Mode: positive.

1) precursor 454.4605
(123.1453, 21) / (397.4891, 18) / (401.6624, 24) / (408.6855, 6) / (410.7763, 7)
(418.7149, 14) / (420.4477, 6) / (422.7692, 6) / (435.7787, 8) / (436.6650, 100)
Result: The ion is C29H60NO2+. A better scan would help confirm this. Much of the strong signal is not assigned to this ion. Observed at 54.7 min.

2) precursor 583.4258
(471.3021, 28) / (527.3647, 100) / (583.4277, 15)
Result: Ion C37H60O3P+, likely [M+H]+ of C37H59O3P; structure open. Likely class: Benzene and substituted derivatives. Observed at 54.7 min.
Assigned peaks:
  471.3021 C29H44O3P+
  527.3647 C33H52O3P+ loss of C4H8
  583.4277 C37H60O3P+ (precursor)
Ranked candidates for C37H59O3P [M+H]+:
  13% CCCCC(CC)COP1Oc2c(cc(C(C)(C)C)cc2C(C)(C)C)Cc2cc(C(C)(C)C)cc(C(C)(C)C)c2O1
  11% CCCCCCCCOP1Oc2c(cc(C(C)(C)C)cc2C(C)(C)C)Cc2cc(C(C)(C)C)cc(C(C)(C)C)c2O1
  3% CCCCCCCCOc1c(C(C)(C)C)cc(C(C)(C)C)c2c1Cc1cc(C(C)(C)C)cc(C(C)(C)C)c1OPO2
  73% other

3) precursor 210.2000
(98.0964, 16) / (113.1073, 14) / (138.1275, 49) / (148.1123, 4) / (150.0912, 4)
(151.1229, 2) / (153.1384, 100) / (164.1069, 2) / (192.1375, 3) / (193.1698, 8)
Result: Unknown. Observed at 54.8 min.

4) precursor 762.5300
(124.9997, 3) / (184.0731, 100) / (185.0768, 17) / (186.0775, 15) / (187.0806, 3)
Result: Ion C40H77NO10P+, likely [M+H]+ of C40H76NO10P; structure open. Likely class: Glycerophospholipids. Observed at 54.9 min.
Assigned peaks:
  184.0731 C5H15NO4P+

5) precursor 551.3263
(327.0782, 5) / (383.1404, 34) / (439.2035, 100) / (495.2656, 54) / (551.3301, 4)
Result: [M+H]+ of C34H47O4P; a weak lead is bis(2,4-ditert-butylphenyl) phenyl phosphate, CC(C)(C)c1ccc(OP(=O)(Oc2ccccc2)Oc2ccc(C(C)(C)C)cc2C(C)(C)C)c(C(C)(C)C)c1 or something close to it. Likely class: Organic phosphoric acids and derivatives. Observed at 55.1 min.
Assigned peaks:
  327.0782 C18H16O4P+
  383.1404 C22H24O4P+
  439.2035 C26H32O4P+
  495.2656 C30H40O4P+ loss of C4H8
  551.3301 C34H48O4P+ (precursor)
Ranked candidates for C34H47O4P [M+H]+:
  34% bis(2,4-ditert-butylphenyl) phenyl phosphate, CC(C)(C)c1ccc(OP(=O)(Oc2ccccc2)Oc2ccc(C(C)(C)C)cc2C(C)(C)C)c(C(C)(C)C)c1
  66% other

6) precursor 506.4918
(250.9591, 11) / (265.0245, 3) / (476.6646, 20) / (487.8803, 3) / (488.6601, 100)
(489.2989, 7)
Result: The ion is C33H64NO2+. A better scan would help confirm this. Much of the strong signal is not assigned to this ion. Observed at 55.1 min.

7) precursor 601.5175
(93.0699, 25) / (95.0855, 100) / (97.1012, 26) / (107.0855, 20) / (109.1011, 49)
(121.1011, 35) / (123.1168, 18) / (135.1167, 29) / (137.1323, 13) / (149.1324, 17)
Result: Ion C39H69O4+, likely [M+H-H2O]+ of C39H70O5; structure open. Observed at 55.1 min.
Assigned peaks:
  93.0699 C7H9+
  95.0855 C7H11+
  97.1012 C7H13+
  107.0855 C8H11+
  109.1011 C8H13+
  121.1011 C9H13+
  123.1168 C9H15+
  135.1167 C10H15+
  137.1323 C10H17+
  149.1324 C11H17+

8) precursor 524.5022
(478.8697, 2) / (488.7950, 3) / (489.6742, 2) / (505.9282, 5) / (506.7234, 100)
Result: Tentative composition C33H66NO3+. A better scan would help confirm this. Observed at 55.2 min.

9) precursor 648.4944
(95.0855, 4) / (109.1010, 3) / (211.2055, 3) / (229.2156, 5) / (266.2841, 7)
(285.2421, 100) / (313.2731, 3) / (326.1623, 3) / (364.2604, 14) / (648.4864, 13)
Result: Tentatively the lipid PE O-30:1 (C35H70NO7P, [M+H]+). Observed at 55.2 min.
Assigned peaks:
  229.2156 C14H29O2+
  266.2841 C18H36N+
  285.2421 C17H33O3+
  364.2604 C18H39NO4P+

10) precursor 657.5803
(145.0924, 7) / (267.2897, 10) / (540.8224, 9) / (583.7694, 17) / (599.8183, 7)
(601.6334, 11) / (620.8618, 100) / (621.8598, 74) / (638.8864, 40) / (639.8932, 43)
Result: Tentative composition C43H77O4+. A better scan would help confirm this. Much of the strong signal is not assigned to this ion. Observed at 55.3 min.

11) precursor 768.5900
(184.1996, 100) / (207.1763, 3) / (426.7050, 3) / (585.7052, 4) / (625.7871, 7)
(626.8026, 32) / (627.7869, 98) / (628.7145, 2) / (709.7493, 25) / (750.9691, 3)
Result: Tentative composition C44H83NO7P+. A better scan would help confirm this. Much of the strong signal is not assigned to this ion. Observed at 55.3 min.

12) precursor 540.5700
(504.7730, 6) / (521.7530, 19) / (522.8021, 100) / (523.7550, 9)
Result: Tentative composition C35H74NO2+. Observed at 55.4 min.

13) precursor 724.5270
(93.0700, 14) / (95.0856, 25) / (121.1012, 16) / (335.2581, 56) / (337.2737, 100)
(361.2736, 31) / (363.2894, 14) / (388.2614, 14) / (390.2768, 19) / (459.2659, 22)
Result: Tentatively the lipid PE O-36:5 (C41H74NO7P, [M+H]+). Observed at 55.5 min.
Assigned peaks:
  93.0700 C7H9+
  95.0856 C7H11+
  121.1012 C9H13+
  335.2581 C21H35O3+
  337.2737 C21H37O3+
  361.2736 C23H37O3+
  363.2894 C23H39O3+

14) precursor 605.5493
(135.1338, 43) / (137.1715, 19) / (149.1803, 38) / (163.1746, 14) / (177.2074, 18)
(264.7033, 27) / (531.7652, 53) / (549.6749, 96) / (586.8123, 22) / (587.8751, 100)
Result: The ion is C39H73O4+. A better scan would help confirm this. Observed at 55.5 min.

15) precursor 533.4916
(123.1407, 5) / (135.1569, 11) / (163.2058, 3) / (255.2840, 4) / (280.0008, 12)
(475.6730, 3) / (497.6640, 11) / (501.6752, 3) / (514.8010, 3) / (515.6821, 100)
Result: The ion is C35H65O3+. A better scan would help confirm this. Much of the strong signal is not assigned to this ion. Observed at 55.7 min.

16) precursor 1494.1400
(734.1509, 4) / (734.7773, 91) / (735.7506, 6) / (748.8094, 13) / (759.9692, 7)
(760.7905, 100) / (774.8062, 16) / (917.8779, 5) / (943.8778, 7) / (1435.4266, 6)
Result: Tentative composition C80H164N2NaO16P2+. Another ion of the same compound would help confirm this. Much of the strong signal is not assigned to this ion. Observed at 55.8 min.

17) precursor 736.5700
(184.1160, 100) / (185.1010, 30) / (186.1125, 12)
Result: Tentative composition C43H78NO8+. A better scan would help confirm this. Much of the strong signal is not assigned to this ion. Observed at 55.9 min.

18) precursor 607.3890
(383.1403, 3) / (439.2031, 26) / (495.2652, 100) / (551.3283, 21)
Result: Ion C38H56O4P+, likely [M+H]+ of C38H55O4P; structure open. Likely class: Organic phosphoric acids and derivatives. Observed at 56.0 min.
Assigned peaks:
  439.2031 C26H32O4P+
  495.2652 C30H40O4P+
  551.3283 C34H48O4P+ loss of C4H8
Ranked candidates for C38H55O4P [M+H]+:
  16% CC(C)(C)c1ccc(OP(=O)(Oc2ccc(C(C)(C)C)cc2C(C)(C)C)Oc2ccc(C(C)(C)C)cc2C(C)(C)C)cc1 (in silico)
  4% (2-tert-butylphenyl) bis(2,4-ditert-butylphenyl) phosphate, CC(C)(C)c1ccc(OP(=O)(Oc2ccccc2C(C)(C)C)Oc2ccc(C(C)(C)C)cc2C(C)(C)C)c(C(C)(C)C)c1
  80% other

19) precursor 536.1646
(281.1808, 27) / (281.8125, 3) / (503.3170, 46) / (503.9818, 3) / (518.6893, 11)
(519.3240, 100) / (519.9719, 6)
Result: Likely siloxane background ion. A better scan would help confirm this. Observed at 56.1 min.

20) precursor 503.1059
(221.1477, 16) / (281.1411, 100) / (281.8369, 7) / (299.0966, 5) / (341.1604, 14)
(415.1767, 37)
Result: Likely siloxane background ion. A better scan would help confirm this. Observed at 56.2 min.

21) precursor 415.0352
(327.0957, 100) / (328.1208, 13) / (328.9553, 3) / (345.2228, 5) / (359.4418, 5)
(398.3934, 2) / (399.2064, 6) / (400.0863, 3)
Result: Likely inorganic or metal-containing ion. A better scan would help confirm this. Observed at 56.2 min.

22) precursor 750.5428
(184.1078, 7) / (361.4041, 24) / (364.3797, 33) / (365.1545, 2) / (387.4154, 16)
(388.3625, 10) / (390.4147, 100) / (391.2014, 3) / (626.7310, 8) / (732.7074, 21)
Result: The ion is C43H77NO7P+. A better scan would help confirm this. Much of the strong signal is not assigned to this ion. Observed at 56.4 min.

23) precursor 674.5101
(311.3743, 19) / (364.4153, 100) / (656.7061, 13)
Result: Tentative composition C37H73NO7P+. Much of the strong signal is not assigned to this ion. Observed at 56.5 min.

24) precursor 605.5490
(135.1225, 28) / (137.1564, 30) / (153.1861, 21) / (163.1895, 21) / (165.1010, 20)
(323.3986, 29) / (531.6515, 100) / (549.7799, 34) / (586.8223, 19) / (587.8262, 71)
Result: The ion is C39H73O4+. A better scan would help confirm this. Observed at 56.5 min.

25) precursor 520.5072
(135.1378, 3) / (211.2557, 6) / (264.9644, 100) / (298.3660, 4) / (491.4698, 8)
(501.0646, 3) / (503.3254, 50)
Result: The ion is C34H66NO2+. A better scan would help confirm this. Much of the strong signal is not assigned to this ion. Observed at 56.6 min.

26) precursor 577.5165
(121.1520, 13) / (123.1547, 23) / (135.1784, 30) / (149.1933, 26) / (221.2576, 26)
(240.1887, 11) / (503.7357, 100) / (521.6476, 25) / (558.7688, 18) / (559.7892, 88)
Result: The ion is C37H69O4+. A better scan would help confirm this. Observed at 56.6 min.

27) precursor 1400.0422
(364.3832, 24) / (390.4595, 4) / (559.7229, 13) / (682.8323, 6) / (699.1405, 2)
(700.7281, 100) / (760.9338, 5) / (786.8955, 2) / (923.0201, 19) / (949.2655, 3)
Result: Tentative composition C78H149N2O14P2+. Another ion of the same compound would help confirm this. Much of the strong signal is not assigned to this ion. Observed at 56.6 min.

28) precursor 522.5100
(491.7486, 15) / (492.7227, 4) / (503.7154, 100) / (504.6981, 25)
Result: Likely inorganic or metal-containing ion. A better scan would help confirm this. Observed at 56.7 min.

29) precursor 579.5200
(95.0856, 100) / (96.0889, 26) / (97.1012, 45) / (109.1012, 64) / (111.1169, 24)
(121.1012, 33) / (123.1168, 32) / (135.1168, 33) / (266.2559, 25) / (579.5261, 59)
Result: Fragments with one fitting formula: 135.1168 C10H15+, 123.1168 C9H15+, 121.1012 C9H13+, 111.1169 C8H15+, 109.1012 C8H13+, 97.1012 C7H13+, 95.0856 C7H11+. Observed at 56.9 min.

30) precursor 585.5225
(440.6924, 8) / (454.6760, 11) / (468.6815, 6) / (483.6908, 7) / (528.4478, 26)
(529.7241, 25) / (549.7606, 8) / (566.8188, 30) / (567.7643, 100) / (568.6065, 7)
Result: The ion is C39H69O3+. Another ion of the same compound would help confirm this. Much of the strong signal is not assigned to this ion. Observed at 56.9 min.

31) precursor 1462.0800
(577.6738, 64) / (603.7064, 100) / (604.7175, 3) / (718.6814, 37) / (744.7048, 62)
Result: Tentative composition C78H156N2NaO16P2+. Another ion of the same compound would help confirm this. Much of the strong signal is not assigned to this ion. Observed at 56.9 min.

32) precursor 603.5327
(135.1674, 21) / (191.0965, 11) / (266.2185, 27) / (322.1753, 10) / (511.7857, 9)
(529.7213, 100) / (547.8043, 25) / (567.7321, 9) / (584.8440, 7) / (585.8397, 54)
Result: The ion is C39H71O4+. A better scan would help confirm this. Observed at 56.9 min.

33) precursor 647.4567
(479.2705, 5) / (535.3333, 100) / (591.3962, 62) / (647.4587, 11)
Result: Likely Irgafos 168, CC(C)(C)c1ccc(OP(Oc2ccc(C(C)(C)C)cc2C(C)(C)C)Oc2ccc(C(C)(C)C)cc2C(C)(C)C)c(C(C)(C)C)c1 (C42H63O3P, [M+H]+). Likely class: Benzene and substituted derivatives. Observed at 57.0 min.
Assigned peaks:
  479.2705 C30H40O3P+
  535.3333 C34H48O3P+
  591.3962 C38H56O3P+ loss of C4H8
  647.4587 C42H64O3P+ (precursor)
Ranked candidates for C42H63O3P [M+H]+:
  83% Irgafos 168, CC(C)(C)c1ccc(OP(Oc2ccc(C(C)(C)C)cc2C(C)(C)C)Oc2ccc(C(C)(C)C)cc2C(C)(C)C)c(C(C)(C)C)c1
  17% other

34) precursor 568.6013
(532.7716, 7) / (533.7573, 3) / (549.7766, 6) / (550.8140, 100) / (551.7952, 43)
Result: The ion is C37H78NO2+. A better scan would help confirm this. Observed at 57.3 min.

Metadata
Organism: Homo sapiens
Mass spectrometer: LTQ Orbitrap Velos
Treatment: mock infection
Method: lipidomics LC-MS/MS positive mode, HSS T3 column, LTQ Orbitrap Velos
Time: 48 h
Material: primary human airway epithelial cells
Title: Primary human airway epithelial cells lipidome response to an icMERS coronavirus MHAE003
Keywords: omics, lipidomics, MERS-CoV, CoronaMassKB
